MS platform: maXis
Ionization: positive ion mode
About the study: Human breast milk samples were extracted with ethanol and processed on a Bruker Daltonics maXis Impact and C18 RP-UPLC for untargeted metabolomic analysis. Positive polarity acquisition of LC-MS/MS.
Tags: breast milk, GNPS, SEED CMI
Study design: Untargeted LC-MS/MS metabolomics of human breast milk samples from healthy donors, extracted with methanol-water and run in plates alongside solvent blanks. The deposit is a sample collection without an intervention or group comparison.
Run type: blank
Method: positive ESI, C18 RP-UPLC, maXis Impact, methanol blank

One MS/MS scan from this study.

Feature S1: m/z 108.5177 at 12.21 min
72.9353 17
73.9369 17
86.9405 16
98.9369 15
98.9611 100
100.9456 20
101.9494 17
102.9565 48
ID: Likely inorganic or metal-containing ion. Confidence 0.80.
